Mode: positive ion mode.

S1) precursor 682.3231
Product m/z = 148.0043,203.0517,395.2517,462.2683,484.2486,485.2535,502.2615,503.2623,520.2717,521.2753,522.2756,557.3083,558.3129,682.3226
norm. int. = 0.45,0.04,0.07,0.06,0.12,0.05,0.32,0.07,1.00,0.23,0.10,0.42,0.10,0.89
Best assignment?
C32H53NNaO11S+; most likely C32H53NO11S as [M+Na]+. No structure assigned. Likely class: Steroids and steroid derivatives. Confidence 0.89. RT 4.6 min.
Annotated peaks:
- 148.0043 = C2H7NNaO3S+
- 502.2615 = C26H41NNaO5S+ (loss of C6H12O6)
- 520.2717 = C26H43NNaO6S+ (loss of C6H10O5)
- 557.3083 = C30H46NaO8+ (loss of C2H7NO3S)
- 682.3226 = C32H53NNaO11S+ (precursor)
Chance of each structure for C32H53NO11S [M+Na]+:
- CC(CCC(=O)NCCS(=O)(=O)O)C1CCC2C3C(=O)CC4CC(OC5OC(CO)C(O)C(O)C5O)CCC4(C)C3CCC12C (in silico), p=0.14
- CC(CCC(=O)NCCS(=O)(=O)O)C1CCC2C3C(OC4OC(CO)C(O)C(O)C4O)CC4CC(=O)CCC4(C)C3CCC12C (in silico), p=0.04
- something else, p=0.82

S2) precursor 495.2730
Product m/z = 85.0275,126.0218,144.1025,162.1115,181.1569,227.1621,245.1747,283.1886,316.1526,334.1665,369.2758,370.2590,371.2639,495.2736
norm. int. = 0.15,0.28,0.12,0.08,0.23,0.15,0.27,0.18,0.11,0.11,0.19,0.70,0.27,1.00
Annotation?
C22H43N2O8S+; most likely C22H42N2O8S as [M+H]+. No structure assigned. Confidence 0.85. RT 3.9 min.
Annotated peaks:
- 126.0218 = C2H8NO3S+
- 144.1025 = C7H14NO2+
- 245.1747 = C13H25O4+
- 316.1526 = C15H24O7+•
- 369.2758 = C20H37N2O4+ (loss of C2H6O4S)
- 370.2590 = C20H36NO5+ (loss of C2H7NO3S)
- 495.2736 = C22H43N2O8S+ (precursor)
Chance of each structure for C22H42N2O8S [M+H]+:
- C[N+](C)(C)CC(CC(=O)[O-])OC(=O)CCCCCCCCCCCC(=O)NCCS(=O)(=O)O (in silico), p=0.21
- something else, p=0.79

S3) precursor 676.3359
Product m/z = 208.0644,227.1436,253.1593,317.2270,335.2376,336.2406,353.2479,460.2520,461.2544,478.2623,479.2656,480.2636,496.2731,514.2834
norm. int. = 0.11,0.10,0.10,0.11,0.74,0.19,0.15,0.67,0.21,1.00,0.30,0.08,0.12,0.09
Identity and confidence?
C32H54NO12S+; most likely C32H53NO12S as [M+H]+. No structure assigned. Likely class: Steroids and steroid derivatives. Confidence 0.83. RT 4.2 min.
Annotated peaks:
- 208.0644 = C7H14NO4S+
- 227.1436 = C16H19O+
- 253.1593 = C18H21O+
- 317.2270 = C24H29+
- 335.2376 = C24H31O+
- 353.2479 = C24H33O2+
- 478.2623 = C26H40NO5S+ (loss of C6H14O7)
- 480.2636 = C22H42NO8S+ (loss of C10H12O4)
- 496.2731 = C26H42NO6S+ (loss of C6H12O6)
- 514.2834 = C26H44NO7S+ (loss of C6H10O5)

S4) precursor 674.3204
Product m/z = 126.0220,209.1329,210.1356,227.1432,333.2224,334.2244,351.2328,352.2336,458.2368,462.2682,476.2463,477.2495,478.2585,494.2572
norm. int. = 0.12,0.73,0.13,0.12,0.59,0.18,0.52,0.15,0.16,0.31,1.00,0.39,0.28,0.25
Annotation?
Best ion formula, uncertain: C32H52NO12S+. Confidence 0.59. RT 4.0 min.
Annotated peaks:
- 126.0220 = C2H8NO3S+
- 209.1329 = C16H17+
- 227.1432 = C16H19O+
- 333.2224 = C24H29O+
- 351.2328 = C24H31O2+
- 478.2585 = C29H36NO5+ (loss of C3H16O7S)
- 494.2572 = C26H40NO6S+ (loss of C6H12O6)
Chance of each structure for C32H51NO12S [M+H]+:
- CC(CCC(=O)NCCS(=O)(=O)O)C1CCC2C3C(O)CC4=CC(=O)CCC4(C)C3CC(OC3OC(CO)C(O)C(O)C3O)C12C (in silico), p=0.08
- CC(CCC(=O)NCCS(=O)(=O)O)C1CCC2C3C(OC4OC(CO)C(O)C(O)C4O)CC4=CC(=O)CCC4(C)C3CC(O)C12C (in silico), p=0.04
- something else, p=0.88

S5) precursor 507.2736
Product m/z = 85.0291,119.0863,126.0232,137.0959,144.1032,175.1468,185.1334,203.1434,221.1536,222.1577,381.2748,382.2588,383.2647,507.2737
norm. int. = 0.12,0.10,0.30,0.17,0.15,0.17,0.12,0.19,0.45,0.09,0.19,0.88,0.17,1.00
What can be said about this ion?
Best ion formula, uncertain: C23H43N2O8S+. Confidence 0.51. RT 4.1 min.
Annotated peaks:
- 85.0291 = C4H5O2+
- 119.0863 = C9H11+
- 137.0959 = C9H13O+
- 144.1032 = C7H14NO2+
- 185.1334 = C14H17+
- 203.1434 = C14H19O+
- 221.1536 = C14H21O2+
- 381.2748 = C21H37N2O4+ (loss of C2H6O4S)
- 382.2588 = C21H36NO5+ (loss of C2H7NO3S)
- 507.2737 = C23H43N2O8S+ (precursor)

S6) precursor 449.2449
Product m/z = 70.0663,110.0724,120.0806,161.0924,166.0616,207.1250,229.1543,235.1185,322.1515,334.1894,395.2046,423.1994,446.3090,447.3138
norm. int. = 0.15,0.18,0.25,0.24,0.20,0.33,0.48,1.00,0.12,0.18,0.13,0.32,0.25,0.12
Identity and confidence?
Probably not a sample metabolite as such: magnesium adduct ion, MgC17H37N4O8+. Confidence 0.81. RT 3.8 min.

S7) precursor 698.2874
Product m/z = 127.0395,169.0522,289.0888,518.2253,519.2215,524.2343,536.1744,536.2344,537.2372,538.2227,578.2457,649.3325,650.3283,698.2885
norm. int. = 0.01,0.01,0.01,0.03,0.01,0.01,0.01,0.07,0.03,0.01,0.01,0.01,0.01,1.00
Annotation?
Tentative formulas, best first: C30H52NO13S2+ (89% of fragment height). Losses from the precursor: C6H10O5 to 536.2344, C6H12O6 to 518.2253. By mass alone: 127.0395 C6H7O3+. RT 4.6 min.

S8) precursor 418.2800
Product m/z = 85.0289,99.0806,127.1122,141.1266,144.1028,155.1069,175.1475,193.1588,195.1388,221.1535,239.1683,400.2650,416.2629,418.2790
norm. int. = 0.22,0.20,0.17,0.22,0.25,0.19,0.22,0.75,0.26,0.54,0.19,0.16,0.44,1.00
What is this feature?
C21H40NO7+; most likely C21H39NO7 as [M+H]+. No structure assigned. Likely class: Fatty Acyls. Confidence 0.79. RT 3.7 min.
Annotated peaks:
- 85.0289 = C4H5O2+
- 99.0806 = C6H11O+
- 127.1122 = C8H15O+
- 144.1028 = C7H14NO2+
- 155.1069 = C9H15O2+
- 175.1475 = C13H19+
- 193.1588 = C13H21O+
- 195.1388 = C12H19O2+
- 221.1535 = C14H21O2+ (loss of C7H19NO5)
- 418.2790 = C21H40NO7+ (precursor)

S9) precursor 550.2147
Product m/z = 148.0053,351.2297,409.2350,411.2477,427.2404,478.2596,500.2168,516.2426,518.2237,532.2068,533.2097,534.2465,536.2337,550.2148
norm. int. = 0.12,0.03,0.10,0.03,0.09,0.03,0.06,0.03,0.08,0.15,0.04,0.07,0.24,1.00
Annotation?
Losses from the precursor: H2O to 532.2068. RT 4.2 min.

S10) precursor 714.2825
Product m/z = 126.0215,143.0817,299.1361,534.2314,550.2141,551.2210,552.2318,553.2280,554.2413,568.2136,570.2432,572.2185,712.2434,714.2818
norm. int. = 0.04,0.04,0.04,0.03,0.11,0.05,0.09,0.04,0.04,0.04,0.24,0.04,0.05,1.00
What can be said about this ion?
Losses from the precursor: C6H10O5 to 552.2318. By mass alone: 143.0817 C6H11N2O2+. RT 4.1 min.

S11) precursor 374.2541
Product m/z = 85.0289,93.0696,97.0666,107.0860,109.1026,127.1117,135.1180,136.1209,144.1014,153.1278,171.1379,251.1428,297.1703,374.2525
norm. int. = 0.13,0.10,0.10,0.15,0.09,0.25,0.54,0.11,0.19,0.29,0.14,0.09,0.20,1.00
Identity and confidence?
C19H36NO6+; most likely C19H35NO6 as [M+H]+. No structure assigned. Confidence 0.79. RT 4.1 min.
Annotated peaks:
- 85.0289 = C4H5O2+
- 93.0696 = C7H9+
- 107.0860 = C8H11+
- 127.1117 = C8H15O+
- 135.1180 = C10H15+
- 144.1014 = C7H14NO2+
- 153.1278 = C10H17O+
- 171.1379 = C10H19O2+
- 297.1703 = C16H25O5+ (loss of C3H11NO)
- 374.2525 = C19H36NO6+ (precursor)
Chance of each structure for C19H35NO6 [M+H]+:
- CCCCCC(O)C1CCC(CC(=O)OC(CC(=O)[O-])C[N+](C)(C)C)O1 (in silico), p=0.12
- something else, p=0.88

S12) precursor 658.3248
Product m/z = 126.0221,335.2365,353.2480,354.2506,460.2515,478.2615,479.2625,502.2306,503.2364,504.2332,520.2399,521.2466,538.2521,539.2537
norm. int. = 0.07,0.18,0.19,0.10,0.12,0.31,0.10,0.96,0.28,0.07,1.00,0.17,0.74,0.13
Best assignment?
C32H52NO11S+; most likely C32H51NO11S as [M+H]+. No structure assigned. RT 4.4 min.

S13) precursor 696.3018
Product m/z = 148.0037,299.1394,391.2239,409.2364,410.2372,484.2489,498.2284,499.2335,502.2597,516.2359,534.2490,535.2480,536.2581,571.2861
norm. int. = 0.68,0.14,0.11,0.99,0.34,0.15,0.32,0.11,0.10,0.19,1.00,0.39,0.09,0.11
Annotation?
Best ion formula, uncertain: C32H51NNaO12S+. Confidence 0.69. RT 4.0 min.
Annotated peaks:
- 391.2239 = C24H32NaO3+
- 409.2364 = C24H34NaO4+
- 534.2490 = C26H41NNaO7S+ (loss of C6H10O5)
- 571.2861 = C30H44NaO9+ (loss of C2H7NO3S)
Chance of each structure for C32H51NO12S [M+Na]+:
- CC(CCC(=O)NCCS(=O)(=O)O)C1CCC2C3C(O)CC4=CC(=O)CCC4(C)C3CC(OC3OC(CO)C(O)C(O)C3O)C12C (in silico), p=0.12
- CC(CCC(=O)NCCS(=O)(=O)O)C1CCC2C3C(OC4OC(CO)C(O)C(O)C4O)CC4=CC(=O)CCC4(C)C3CC(O)C12C (in silico), p=0.03
- something else, p=0.85

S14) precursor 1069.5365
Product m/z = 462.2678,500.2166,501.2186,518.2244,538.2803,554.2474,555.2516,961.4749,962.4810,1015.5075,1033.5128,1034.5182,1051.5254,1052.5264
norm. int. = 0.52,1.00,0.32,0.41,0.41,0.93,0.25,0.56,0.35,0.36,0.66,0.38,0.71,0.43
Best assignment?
Losses from the precursor: H2O to 1051.5254, 3 H2O to 1015.5075. RT 4.6 min.

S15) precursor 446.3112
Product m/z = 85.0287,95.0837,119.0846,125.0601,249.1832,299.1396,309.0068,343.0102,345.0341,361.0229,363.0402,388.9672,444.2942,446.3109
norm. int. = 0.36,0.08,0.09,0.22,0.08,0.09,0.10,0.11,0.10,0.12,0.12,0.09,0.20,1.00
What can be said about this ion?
Best ion formula, uncertain: C23H44NO7+. RT 3.9 min.

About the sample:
Organism or sample type: Acinonyx jubatus
Mass spectrometer: maXis
Preparation in this study: Fecal samples dried, extracted with cold 50% methanol, homogenized and centrifuged. UHPLC with a Kinetex C18 column, water/acetonitrile with 0.1% formic acid gradient, Bruker maXis Q-TOF, positive mode data-dependent MS/MS.
This injection: extract: 50% methanol; method: C18 UHPLC, maXis Q-TOF, positive mode; material: feces; treatment: beef-only diet
Study: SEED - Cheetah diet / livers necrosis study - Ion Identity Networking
